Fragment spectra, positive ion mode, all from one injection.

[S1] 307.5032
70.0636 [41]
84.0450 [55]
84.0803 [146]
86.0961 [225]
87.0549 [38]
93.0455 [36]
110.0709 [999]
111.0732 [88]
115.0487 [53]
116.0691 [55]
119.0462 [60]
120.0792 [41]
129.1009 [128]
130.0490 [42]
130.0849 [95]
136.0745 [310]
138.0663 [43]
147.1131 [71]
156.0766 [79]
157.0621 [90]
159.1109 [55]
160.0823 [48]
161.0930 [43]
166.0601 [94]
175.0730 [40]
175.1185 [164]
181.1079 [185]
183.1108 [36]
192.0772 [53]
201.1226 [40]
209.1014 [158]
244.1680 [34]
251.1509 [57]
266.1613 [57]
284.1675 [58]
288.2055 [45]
Small ions: 86.0961 C5H12N+, 84.0803 C5H10N+. Often a marker: 86.0961 (leucine or isoleucine immonium); isomers are possible. Retention 28 s.

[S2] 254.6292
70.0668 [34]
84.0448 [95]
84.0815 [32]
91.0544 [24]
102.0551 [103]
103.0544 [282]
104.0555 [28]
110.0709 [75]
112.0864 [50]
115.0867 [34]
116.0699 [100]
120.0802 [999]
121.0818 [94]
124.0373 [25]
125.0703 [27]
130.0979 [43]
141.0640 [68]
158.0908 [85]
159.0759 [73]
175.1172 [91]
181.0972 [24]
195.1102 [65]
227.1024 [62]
No confident match or formula. Retention 31 s.

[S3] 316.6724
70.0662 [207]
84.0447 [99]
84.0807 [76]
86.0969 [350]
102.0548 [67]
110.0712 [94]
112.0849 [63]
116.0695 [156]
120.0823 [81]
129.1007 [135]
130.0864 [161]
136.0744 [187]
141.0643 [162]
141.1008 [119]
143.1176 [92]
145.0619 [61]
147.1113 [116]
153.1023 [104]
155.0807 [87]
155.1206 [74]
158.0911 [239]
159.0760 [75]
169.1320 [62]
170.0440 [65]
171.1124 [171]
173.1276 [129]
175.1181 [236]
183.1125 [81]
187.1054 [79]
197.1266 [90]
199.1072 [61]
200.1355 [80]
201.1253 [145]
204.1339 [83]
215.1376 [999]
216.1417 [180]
Small ions: 116.0695 C5H10NO2+, 110.0712 C5H8N3+, 102.0548 C4H8NO2+, 86.0969 C5H12N+, 84.0807 C5H10N+, 84.0447 C4H6NO+. Often a marker: 86.0969 (leucine or isoleucine immonium); isomers are possible. Retention 34 s.

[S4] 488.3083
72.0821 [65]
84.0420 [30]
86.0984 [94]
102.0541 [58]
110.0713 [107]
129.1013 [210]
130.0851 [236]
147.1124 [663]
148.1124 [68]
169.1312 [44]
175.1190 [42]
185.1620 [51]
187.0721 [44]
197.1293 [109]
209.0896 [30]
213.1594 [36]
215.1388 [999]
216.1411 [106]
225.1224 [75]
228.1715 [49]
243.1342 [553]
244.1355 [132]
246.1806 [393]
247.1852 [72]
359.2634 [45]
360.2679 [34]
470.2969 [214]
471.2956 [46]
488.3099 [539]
Neutral losses: H2O to 470.2969. Small ions: 147.1124 C6H15N2O2+, 102.0541 C4H8NO2+. Retention 39 s.

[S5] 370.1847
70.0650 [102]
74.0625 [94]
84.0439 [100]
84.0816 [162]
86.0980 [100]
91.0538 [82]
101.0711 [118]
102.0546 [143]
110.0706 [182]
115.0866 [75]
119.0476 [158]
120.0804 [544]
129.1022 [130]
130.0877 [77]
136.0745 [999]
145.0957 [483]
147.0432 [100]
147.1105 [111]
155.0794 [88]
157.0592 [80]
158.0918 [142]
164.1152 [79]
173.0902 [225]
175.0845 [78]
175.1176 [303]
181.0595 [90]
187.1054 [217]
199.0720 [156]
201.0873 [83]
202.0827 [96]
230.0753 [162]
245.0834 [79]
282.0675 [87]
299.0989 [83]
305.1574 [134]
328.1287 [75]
Small ions: 158.0918 C6H12N3O2+, 129.1022 C6H13N2O+, 115.0866 C5H11N2O+, 110.0706 C5H8N3+, 102.0546 C4H8NO2+, 101.0711 C4H9N2O+, 91.0538 C7H7+, 84.0439 C4H6NO+, 70.0650 C4H8N+. Often a marker: 110.0706 (histidine immonium); isomers are possible. Retention 51 s.

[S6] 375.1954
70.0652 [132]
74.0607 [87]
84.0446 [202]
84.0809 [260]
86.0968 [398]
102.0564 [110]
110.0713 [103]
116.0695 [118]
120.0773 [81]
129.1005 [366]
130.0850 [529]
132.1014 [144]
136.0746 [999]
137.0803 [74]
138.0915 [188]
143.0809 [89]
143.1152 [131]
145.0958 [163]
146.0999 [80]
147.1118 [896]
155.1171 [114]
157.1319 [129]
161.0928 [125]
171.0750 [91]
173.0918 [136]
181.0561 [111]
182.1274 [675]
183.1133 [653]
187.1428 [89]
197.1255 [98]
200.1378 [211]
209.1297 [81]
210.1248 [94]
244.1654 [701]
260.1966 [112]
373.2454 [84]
Small ions: 173.0918 C7H13N2O3+, 147.1118 C6H15N2O2+, 143.0809 C6H11N2O2+, 138.0915 C8H12NO+, 132.1014 C6H14NO2+, 116.0695 C5H10NO2+, 86.0968 C5H12N+, 84.0809 C5H10N+, 84.0446 C4H6NO+, 70.0652 C4H8N+. Often a marker: 86.0968 (leucine or isoleucine immonium), 84.0809 (lysine or pipecolate immonium), 84.0446 (glutamate or glutamine fragment); isomers are possible. Retention 59 s.

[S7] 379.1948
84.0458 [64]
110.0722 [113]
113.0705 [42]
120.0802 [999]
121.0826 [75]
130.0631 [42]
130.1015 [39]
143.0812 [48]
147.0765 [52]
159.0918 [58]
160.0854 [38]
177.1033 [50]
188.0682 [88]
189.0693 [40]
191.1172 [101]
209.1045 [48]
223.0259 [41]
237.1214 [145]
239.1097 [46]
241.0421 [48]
Small ions: 159.0918 C10H11N2+. Retention 107 s.

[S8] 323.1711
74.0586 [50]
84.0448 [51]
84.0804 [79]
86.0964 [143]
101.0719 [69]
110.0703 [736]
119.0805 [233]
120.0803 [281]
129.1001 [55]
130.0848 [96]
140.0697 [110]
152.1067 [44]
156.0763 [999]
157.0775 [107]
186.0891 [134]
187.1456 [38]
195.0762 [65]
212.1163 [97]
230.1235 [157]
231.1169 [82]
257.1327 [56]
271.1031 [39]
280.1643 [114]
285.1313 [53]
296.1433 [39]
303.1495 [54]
Neutral losses: HNCO to 280.1643. Small ions: 156.0763 C6H10N3O2+, 119.0805 C4H11N2O2+, 110.0703 C5H8N3+, 86.0964 C5H12N+, 84.0804 C5H10N+, 84.0448 C4H6NO+. Often a marker: 110.0703 (histidine immonium); isomers are possible. Candidate ion formulas, none certain: C15H23N4O4+, score 0.28. Retention 120 s.

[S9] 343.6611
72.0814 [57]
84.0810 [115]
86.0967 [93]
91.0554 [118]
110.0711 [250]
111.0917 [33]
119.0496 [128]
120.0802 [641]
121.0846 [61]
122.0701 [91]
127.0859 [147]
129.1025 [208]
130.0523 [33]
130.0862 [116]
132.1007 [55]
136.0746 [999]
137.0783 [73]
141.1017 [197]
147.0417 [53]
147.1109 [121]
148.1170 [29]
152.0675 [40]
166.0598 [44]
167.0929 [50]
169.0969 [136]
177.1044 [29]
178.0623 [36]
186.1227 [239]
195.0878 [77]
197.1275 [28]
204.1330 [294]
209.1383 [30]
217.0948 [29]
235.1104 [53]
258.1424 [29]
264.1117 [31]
Small ions: 141.1017 C7H13N2O+, 130.0862 C6H12NO2+, 129.1025 C6H13N2O+, 110.0711 C5H8N3+, 86.0967 C5H12N+, 84.0810 C5H10N+. Often a marker: 110.0711 (histidine immonium); isomers are possible. Retention 132 s.

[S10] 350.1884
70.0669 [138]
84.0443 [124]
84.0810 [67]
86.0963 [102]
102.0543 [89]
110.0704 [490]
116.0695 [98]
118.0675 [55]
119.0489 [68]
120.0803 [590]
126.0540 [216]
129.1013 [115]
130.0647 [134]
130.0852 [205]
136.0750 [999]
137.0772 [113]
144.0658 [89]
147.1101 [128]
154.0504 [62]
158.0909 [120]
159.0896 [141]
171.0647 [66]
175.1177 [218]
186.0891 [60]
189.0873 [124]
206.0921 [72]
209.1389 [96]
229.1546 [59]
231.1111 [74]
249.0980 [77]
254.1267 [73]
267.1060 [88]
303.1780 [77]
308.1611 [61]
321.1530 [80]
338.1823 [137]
Small ions: 144.0658 C6H10NO3+, 130.0647 C9H8N+, 116.0695 C5H10NO2+, 110.0704 C5H8N3+, 102.0543 C4H8NO2+, 86.0963 C5H12N+, 84.0810 C5H10N+, 84.0443 C4H6NO+. Often a marker: 110.0704 (histidine immonium); isomers are possible. Retention 139 s.

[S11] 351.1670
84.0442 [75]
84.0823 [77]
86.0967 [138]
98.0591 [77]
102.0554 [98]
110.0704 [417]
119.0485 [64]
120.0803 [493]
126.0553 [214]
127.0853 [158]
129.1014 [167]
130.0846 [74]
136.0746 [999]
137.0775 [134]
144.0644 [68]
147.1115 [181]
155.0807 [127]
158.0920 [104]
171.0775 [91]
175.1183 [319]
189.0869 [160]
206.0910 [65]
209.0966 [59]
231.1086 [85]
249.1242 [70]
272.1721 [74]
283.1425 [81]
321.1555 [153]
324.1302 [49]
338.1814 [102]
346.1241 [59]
Neutral losses: CH2O to 321.1555. Small ions: 158.0920 C6H12N3O2+, 144.0644 C6H10NO3+, 126.0553 C6H8NO2+, 110.0704 C5H8N3+, 86.0967 C5H12N+, 84.0442 C4H6NO+. Often a marker: 110.0704 (histidine immonium); isomers are possible. Retention 140 s.

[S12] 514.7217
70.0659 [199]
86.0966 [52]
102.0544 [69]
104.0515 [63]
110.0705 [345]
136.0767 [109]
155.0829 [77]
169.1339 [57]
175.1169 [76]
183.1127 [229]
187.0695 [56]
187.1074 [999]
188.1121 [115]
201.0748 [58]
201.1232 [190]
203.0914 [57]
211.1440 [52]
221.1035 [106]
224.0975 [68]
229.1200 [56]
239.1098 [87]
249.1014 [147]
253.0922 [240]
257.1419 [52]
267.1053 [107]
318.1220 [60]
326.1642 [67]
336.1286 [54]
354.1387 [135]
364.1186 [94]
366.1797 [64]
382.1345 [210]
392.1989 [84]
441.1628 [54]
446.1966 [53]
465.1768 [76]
Small ions: 110.0705 C5H8N3+, 102.0544 C4H8NO2+, 86.0966 C5H12N+. Often a marker: 110.0705 (histidine immonium); isomers are possible. Retention 144 s.

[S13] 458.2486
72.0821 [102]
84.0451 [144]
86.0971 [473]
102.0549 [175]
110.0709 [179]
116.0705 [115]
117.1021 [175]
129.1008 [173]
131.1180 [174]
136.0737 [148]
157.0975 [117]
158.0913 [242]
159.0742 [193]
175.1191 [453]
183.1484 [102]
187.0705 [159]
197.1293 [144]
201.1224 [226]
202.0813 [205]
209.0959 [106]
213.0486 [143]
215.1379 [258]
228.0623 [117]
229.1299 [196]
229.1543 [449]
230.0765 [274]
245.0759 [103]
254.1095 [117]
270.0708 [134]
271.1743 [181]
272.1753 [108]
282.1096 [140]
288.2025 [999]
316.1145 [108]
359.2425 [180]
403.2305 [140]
Small ions: 158.0913 C6H12N3O2+, 131.1180 C6H15N2O+, 117.1021 C5H13N2O+, 116.0705 C5H10NO2+, 110.0709 C5H8N3+, 102.0549 C4H8NO2+. Often a marker: 110.0709 (histidine immonium); isomers are possible. Retention 152 s.

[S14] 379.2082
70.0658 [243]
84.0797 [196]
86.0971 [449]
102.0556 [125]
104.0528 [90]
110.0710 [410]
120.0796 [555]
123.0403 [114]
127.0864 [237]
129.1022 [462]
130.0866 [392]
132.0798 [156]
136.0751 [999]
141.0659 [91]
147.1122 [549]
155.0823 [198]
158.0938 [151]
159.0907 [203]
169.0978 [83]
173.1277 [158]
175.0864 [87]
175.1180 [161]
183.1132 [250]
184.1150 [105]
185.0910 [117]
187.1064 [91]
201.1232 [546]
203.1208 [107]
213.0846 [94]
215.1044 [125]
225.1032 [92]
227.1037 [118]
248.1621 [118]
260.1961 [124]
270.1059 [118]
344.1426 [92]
Small ions: 159.0907 C10H11N2+, 147.1122 C6H15N2O2+, 141.0659 C6H9N2O2+, 136.0751 C8H10NO+, 132.0798 C9H10N+, 130.0866 C6H12NO2+, 129.1022 C6H13N2O+, 127.0864 C6H11N2O+, 110.0710 C5H8N3+. Often a marker: 159.0907 (tryptophan immonium), 136.0751 (tyrosine immonium), 110.0710 (histidine immonium); isomers are possible. Retention 155 s.

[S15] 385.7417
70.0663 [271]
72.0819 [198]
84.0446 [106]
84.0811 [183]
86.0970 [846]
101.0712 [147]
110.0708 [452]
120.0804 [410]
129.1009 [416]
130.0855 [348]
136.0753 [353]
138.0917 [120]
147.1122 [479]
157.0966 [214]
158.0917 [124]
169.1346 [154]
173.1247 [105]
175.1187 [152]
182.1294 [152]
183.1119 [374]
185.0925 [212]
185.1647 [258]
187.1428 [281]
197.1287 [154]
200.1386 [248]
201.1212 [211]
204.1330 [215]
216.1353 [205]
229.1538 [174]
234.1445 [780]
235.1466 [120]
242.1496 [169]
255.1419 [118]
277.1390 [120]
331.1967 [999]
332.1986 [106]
Small ions: 158.0917 C6H12N3O2+, 157.0966 C7H13N2O2+, 147.1122 C6H15N2O2+, 138.0917 C8H12NO+, 136.0753 C8H10NO+, 110.0708 C5H8N3+, 101.0712 C4H9N2O+, 84.0811 C5H10N+, 84.0446 C4H6NO+. Often a marker: 136.0753 (tyrosine immonium), 110.0708 (histidine immonium), 84.0811 (lysine or pipecolate immonium); isomers are possible. Retention 156 s.

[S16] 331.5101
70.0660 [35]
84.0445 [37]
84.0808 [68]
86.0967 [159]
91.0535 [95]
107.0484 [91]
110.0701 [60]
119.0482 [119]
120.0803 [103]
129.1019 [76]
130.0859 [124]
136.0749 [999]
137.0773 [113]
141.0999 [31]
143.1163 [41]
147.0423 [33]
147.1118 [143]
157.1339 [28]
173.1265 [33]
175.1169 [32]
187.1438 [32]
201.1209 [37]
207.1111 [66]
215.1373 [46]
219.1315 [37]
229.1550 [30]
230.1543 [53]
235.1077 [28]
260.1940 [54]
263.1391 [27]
Small ions: 130.0859 C6H12NO2+, 129.1019 C6H13N2O+, 91.0535 C7H7+, 86.0967 C5H12N+, 84.0808 C5H10N+. Often a marker: 86.0967 (leucine or isoleucine immonium); isomers are possible. Retention 157 s.

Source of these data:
Species: Mus musculus
Mass spectrometer: impact
Method: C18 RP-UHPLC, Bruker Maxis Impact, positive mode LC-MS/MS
